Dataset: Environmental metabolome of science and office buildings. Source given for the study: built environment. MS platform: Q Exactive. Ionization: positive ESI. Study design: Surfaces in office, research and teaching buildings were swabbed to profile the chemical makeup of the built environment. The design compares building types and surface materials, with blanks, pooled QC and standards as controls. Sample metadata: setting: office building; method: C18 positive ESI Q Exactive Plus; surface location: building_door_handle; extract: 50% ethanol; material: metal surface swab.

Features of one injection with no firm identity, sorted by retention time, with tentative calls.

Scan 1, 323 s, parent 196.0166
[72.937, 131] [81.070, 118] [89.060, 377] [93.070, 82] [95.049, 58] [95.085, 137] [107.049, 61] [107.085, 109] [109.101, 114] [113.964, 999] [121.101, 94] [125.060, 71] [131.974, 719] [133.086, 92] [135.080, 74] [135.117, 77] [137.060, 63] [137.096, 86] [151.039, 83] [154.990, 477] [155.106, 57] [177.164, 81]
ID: Probably not a sample metabolite as such: iron adduct ion, FeC6H10N3O+.

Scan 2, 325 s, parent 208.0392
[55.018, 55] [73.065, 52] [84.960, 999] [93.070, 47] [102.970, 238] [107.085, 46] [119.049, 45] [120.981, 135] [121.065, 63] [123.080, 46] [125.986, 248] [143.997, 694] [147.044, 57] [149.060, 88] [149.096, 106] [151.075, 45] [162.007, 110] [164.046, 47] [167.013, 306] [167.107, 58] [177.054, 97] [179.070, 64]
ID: Probably not a sample metabolite as such: calcium adduct ion, CaC7H10N3O2+. A better scan would help confirm this.

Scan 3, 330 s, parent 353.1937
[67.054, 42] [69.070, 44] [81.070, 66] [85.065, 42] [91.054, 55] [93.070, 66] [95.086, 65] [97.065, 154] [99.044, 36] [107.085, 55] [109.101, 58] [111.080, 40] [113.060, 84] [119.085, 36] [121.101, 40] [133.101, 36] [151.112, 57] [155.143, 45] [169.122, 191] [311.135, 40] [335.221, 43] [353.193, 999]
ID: Best ion formula, uncertain: C17H30NaO6+.
Peak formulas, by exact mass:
- 353.193 precursor
- 169.122 C10H17O2+
- 155.143 C10H19O+
- 151.112 C10H15O+
- 133.101 C10H13+
- 121.101 C9H13+
- 119.085 C9H11+
- 113.060 C6H9O2+
- 111.080 C7H11O+
- 109.101 C8H13+
- 107.085 C8H11+
- 99.044 C5H7O2+
- 97.065 C6H9O+
- 95.086 C7H11+
- 93.070 C7H9+
- 91.054 C7H7+
- 85.065 C5H9O+
- 81.070 C6H9+
- 69.070 C5H9+
- 67.054 C5H7+

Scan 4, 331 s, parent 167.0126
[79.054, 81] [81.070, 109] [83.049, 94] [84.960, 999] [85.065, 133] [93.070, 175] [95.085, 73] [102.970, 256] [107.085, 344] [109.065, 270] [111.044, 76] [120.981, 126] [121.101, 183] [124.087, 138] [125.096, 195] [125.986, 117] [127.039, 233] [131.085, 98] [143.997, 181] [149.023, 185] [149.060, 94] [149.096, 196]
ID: Probably not a sample metabolite as such: calcium adduct ion, CaC5H7N2O2+. A better scan would help confirm this.

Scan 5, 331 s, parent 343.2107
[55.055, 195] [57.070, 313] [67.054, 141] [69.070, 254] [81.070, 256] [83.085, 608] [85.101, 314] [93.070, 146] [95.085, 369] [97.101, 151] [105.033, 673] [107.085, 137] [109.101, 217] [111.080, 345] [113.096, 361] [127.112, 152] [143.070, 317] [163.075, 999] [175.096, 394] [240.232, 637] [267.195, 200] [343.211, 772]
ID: C18H31O6+; most likely C18H30O6 as [M+H]+. No structure assigned. A better scan would help confirm this.
Peak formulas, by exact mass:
- 343.211 precursor
- 267.195 C16H27O3+ (loss of C2H4O3)
- 175.096 C8H15O4+
- 163.075 C10H11O2+
- 143.070 C7H11O3+
- 127.112 C8H15O+
- 113.096 C7H13O+
- 111.080 C7H11O+
- 109.101 C8H13+
- 107.085 C8H11+
- 105.033 C7H5O+
- 97.101 C7H13+
- 95.085 C7H11+
- 93.070 C7H9+
- 85.101 C6H13+
- 83.085 C6H11+
- 81.070 C6H9+
- 69.070 C5H9+
- 67.054 C5H7+
- 57.070 C4H9+
- 55.055 C4H7+

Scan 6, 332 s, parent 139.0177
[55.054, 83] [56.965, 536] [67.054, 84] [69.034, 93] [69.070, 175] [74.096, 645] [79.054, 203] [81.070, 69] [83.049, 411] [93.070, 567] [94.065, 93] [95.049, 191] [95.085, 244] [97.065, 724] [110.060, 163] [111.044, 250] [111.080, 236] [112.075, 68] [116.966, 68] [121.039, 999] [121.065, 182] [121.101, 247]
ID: Fragments with one fitting formula: 55.054 C4H7+. Formula: undetermined. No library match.

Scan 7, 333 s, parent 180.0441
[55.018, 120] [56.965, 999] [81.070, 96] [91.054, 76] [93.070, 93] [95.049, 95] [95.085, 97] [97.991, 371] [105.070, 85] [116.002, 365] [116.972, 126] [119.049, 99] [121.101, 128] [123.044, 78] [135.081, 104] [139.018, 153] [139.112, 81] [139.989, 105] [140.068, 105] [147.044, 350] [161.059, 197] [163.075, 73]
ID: Fragments with one fitting formula: 105.070 C8H9+, 55.018 C3H3O+. Formula: undetermined. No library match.

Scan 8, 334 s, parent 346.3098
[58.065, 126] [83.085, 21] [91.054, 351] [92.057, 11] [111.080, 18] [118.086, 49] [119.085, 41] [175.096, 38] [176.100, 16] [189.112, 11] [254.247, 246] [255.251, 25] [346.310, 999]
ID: [M]+ of C23H40NO; probably CC(=O)CCCCCCCCCCCC[N+](C)(C)Cc1ccccc1 or a near isomer.
Peak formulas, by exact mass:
- 346.310 precursor
- 254.247 C16H32NO+ (loss of C7H8)
- 119.085 C9H11+
- 111.080 C7H11O+
- 91.054 C7H7+
- 83.085 C6H11+
- 58.065 C3H8N+
Possible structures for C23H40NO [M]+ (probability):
- CC(=O)CCCCCCCCCCCC[N+](C)(C)Cc1ccccc1 0.70
- other 0.30

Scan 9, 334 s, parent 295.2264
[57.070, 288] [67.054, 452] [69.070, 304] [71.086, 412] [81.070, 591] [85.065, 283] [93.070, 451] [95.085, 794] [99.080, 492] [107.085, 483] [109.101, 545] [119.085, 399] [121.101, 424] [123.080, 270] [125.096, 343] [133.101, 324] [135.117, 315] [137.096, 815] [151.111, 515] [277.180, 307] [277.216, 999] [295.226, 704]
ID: C18H31O3+; most likely C18H30O3 as [M+H]+. No structure assigned.
Peak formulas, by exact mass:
- 295.226 precursor
- 277.216 C18H29O2+ (loss of H2O)
- 151.111 C10H15O+
- 137.096 C9H13O+
- 135.117 C10H15+
- 133.101 C10H13+
- 125.096 C8H13O+
- 123.080 C8H11O+
- 121.101 C9H13+
- 119.085 C9H11+
- 109.101 C8H13+
- 107.085 C8H11+
- 99.080 C6H11O+
- 95.085 C7H11+
- 93.070 C7H9+
- 85.065 C5H9O+
- 81.070 C6H9+
- 71.086 C5H11+
- 69.070 C5H9+
- 67.054 C5H7+
- 57.070 C4H9+

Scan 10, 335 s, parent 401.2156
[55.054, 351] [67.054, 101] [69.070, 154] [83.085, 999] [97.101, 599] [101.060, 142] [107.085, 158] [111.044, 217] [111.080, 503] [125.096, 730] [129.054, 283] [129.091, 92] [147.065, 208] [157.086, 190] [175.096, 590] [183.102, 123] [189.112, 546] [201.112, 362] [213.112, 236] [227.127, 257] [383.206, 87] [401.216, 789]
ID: Best ion formula, uncertain: C20H33O8+.
Peak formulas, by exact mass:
- 401.216 precursor
- 383.206 C20H31O7+ (loss of H2O)
- 227.127 C12H19O4+
- 213.112 C11H17O4+
- 201.112 C10H17O4+
- 189.112 C9H17O4+
- 183.102 C10H15O3+
- 175.096 C8H15O4+
- 157.086 C8H13O3+
- 147.065 C6H11O4+
- 129.091 C7H13O2+
- 129.054 C6H9O3+
- 125.096 C8H13O+
- 111.080 C7H11O+
- 111.044 C6H7O2+
- 107.085 C8H11+
- 101.060 C5H9O2+
- 97.101 C7H13+
- 83.085 C6H11+
- 69.070 C5H9+
- 67.054 C5H7+
- 55.054 C4H7+

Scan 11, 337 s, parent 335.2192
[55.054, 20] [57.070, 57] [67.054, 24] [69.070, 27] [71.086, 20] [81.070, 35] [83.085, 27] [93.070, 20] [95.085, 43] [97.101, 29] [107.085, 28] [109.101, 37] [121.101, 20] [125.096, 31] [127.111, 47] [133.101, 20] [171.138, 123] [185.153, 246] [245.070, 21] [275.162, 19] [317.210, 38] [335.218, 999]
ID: Best ion formula, uncertain: C18H32NaO4+. A better scan would help confirm this.
Peak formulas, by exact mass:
- 335.218 precursor
- 275.162 C15H24NaO3+ (loss of C3H8O)
- 185.153 C11H21O2+
- 171.138 C10H19O2+
- 133.101 C10H13+
- 127.111 C8H15O+
- 125.096 C8H13O+
- 121.101 C9H13+
- 109.101 C8H13+
- 107.085 C8H11+
- 97.101 C7H13+
- 95.085 C7H11+
- 93.070 C7H9+
- 83.085 C6H11+
- 81.070 C6H9+
- 71.086 C5H11+
- 69.070 C5H9+
- 67.054 C5H7+
- 57.070 C4H9+
- 55.054 C4H7+

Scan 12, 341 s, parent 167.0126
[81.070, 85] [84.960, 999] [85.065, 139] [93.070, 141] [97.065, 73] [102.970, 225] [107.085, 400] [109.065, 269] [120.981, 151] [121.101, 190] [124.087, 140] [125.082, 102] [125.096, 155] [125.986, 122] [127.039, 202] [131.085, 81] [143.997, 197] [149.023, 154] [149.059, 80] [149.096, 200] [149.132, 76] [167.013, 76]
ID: Probably not a sample metabolite as such: calcium adduct ion, CaC5H7N2O2+. A better scan would help confirm this.

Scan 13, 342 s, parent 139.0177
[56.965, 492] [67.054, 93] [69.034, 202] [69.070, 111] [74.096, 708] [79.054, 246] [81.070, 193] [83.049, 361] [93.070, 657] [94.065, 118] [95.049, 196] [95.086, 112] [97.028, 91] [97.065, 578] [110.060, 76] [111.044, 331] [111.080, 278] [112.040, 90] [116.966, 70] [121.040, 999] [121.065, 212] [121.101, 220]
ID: Formula: undetermined. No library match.

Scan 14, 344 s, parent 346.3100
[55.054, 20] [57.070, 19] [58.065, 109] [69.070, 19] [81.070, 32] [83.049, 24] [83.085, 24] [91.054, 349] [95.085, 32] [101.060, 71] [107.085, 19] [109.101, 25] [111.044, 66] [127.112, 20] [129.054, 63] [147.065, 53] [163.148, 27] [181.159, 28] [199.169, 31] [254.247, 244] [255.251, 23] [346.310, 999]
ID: Tentatively CC(=O)CCCCCCCCCCCC[N+](C)(C)Cc1ccccc1 or a related isomer (C23H40NO, [M]+).
Peak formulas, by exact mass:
- 346.310 precursor
- 254.247 C16H32NO+ (loss of C7H8)
- 181.159 C12H21O+
- 163.148 C12H19+
- 127.112 C8H15O+
- 109.101 C8H13+
- 107.085 C8H11+
- 95.085 C7H11+
- 91.054 C7H7+
- 83.085 C6H11+
- 83.049 C5H7O+
- 81.070 C6H9+
- 69.070 C5H9+
- 58.065 C3H8N+
- 57.070 C4H9+
- 55.054 C4H7+
Possible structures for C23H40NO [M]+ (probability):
- CC(=O)CCCCCCCCCCCC[N+](C)(C)Cc1ccccc1 0.67
- other 0.33

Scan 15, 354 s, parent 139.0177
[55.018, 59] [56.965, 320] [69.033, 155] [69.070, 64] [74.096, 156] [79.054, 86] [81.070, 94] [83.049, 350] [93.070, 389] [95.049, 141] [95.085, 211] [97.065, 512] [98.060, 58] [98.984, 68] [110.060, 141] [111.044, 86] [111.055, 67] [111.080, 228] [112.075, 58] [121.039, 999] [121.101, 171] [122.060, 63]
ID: Formula: undetermined. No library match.

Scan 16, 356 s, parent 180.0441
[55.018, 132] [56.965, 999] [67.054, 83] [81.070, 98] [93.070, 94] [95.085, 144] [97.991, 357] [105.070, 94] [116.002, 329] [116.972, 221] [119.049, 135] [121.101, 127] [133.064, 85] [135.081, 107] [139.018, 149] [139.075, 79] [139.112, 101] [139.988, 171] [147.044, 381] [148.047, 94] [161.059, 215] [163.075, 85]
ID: Fragments with one fitting formula: 105.070 C8H9+, 67.054 C5H7+, 55.018 C3H3O+. Formula: undetermined. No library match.

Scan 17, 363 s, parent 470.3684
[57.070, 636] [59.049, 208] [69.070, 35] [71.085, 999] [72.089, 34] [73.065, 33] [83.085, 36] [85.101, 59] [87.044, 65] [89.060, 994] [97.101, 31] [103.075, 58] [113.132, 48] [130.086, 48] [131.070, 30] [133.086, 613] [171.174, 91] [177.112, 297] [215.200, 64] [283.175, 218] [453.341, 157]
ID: Tentatively CCCCCCCCCOCCOCCOCCOCCOCCOCCOCCO or a related isomer (C23H48O8, [M+NH4]+). Likely class: Organooxygen compounds.
Peak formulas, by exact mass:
- 453.341 C23H49O8+ (loss of NH3)
- 283.175 C12H27O7+
- 215.200 C13H27O2+
- 177.112 C8H17O4+
- 171.174 C11H23O+
- 133.086 C6H13O3+
- 113.132 C8H17+
- 103.075 C5H11O2+
- 89.060 C4H9O2+
- 87.044 C4H7O2+
- 85.101 C6H13+
- 71.085 C5H11+
- 59.049 C3H7O+
- 57.070 C4H9+
Possible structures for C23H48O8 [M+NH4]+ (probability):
- CCCCCCCCCOCCOCCOCCOCCOCCOCCOCCO 0.19
- CCCCCCCCOCC(C)OCCOCCOCCOCCOCCOCCO (in silico) 0.03
- other 0.78

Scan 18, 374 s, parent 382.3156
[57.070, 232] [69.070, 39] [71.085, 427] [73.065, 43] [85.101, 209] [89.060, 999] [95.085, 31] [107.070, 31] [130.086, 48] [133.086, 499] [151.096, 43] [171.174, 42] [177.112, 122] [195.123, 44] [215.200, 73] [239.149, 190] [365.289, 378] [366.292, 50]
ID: Tentatively 3,6,9,12,15-Pentaoxatetracosan-1-ol, CCCCCCCCCOCCOCCOCCOCCOCCO or a related isomer (C19H40O6, [M+NH4]+).
Peak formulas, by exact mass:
- 365.289 C19H41O6+ (loss of NH3)
- 239.149 C10H23O6+
- 195.123 C8H19O5+
- 177.112 C8H17O4+
- 171.174 C11H23O+
- 151.096 C6H15O4+
- 133.086 C6H13O3+
- 89.060 C4H9O2+
- 85.101 C6H13+
- 73.065 C4H9O+
- 71.085 C5H11+
- 57.070 C4H9+
Possible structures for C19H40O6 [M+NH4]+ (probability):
- 3,6,9,12,15-Pentaoxatetracosan-1-ol, CCCCCCCCCOCCOCCOCCOCCOCCO 0.31
- CC(C)CCCCCCOCCOCCOCCOCCOCCO 0.06
- CCC(C)CCCCCOCCOCCOCCOCCOCCO 0.05
- other 0.58

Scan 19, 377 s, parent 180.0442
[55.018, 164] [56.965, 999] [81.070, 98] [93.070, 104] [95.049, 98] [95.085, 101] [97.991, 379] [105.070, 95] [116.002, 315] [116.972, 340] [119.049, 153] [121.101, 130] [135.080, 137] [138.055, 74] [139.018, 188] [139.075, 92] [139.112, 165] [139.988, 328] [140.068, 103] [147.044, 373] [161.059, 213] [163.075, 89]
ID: Fragments with one fitting formula: 105.070 C8H9+, 55.018 C3H3O+. Formula: undetermined. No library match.

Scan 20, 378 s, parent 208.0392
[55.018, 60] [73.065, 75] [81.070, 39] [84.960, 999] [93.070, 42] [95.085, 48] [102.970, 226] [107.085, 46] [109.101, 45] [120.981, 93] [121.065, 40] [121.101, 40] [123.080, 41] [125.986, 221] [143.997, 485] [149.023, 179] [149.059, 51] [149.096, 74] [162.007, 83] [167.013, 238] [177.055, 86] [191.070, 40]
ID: Probably not a sample metabolite as such: calcium adduct ion, CaC7H10N3O2+.

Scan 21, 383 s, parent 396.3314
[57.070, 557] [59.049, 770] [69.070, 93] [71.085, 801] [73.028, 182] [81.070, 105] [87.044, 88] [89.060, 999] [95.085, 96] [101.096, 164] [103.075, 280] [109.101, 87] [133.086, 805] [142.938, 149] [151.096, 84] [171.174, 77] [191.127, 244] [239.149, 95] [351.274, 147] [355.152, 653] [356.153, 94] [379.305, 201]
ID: C20H46NO6+; most likely C20H42O6 as [M+NH4]+. No structure assigned.
Peak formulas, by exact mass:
- 379.305 C20H43O6+ (loss of NH3)
- 351.274 C18H39O6+ (loss of C2H7N)
- 239.149 C10H23O6+
- 191.127 C9H19O4+
- 171.174 C11H23O+
- 151.096 C6H15O4+
- 133.086 C6H13O3+
- 109.101 C8H13+
- 103.075 C5H11O2+
- 101.096 C6H13O+
- 95.085 C7H11+
- 89.060 C4H9O2+
- 87.044 C4H7O2+
- 81.070 C6H9+
- 73.028 C3H5O2+
- 71.085 C5H11+
- 69.070 C5H9+
- 59.049 C3H7O+
- 57.070 C4H9+
Possible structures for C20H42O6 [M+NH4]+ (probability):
- CCCCCCCCOCC(C)OCC(C)OCCOCCOCCO (in silico) 0.07
- CCCCC(CC)COCC(C)OCC(C)OCCOCCOCCO (in silico) 0.04
- other 0.89

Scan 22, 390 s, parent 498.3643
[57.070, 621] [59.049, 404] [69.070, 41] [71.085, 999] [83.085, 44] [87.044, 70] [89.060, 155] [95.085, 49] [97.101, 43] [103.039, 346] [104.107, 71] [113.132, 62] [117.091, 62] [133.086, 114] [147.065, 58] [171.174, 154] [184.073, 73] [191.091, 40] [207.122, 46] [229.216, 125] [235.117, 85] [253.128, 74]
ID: Best ion formula, uncertain: C24H52NO9+. A better scan would help confirm this.
Peak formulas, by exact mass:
- 253.128 C10H21O7+
- 235.117 C10H19O6+
- 229.216 C14H29O2+
- 207.122 C9H19O5+
- 171.174 C11H23O+
- 147.065 C6H11O4+
- 133.086 C6H13O3+
- 117.091 C6H13O2+
- 113.132 C8H17+
- 103.039 C4H7O3+
- 97.101 C7H13+
- 95.085 C7H11+
- 89.060 C4H9O2+
- 87.044 C4H7O2+
- 83.085 C6H11+
- 71.085 C5H11+
- 69.070 C5H9+
- 59.049 C3H7O+
- 57.070 C4H9+
Possible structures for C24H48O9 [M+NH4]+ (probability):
- CCCCCCCCCCOCCOCCOCCOCCOCCOCCOCC(=O)O 0.26
- other 0.74
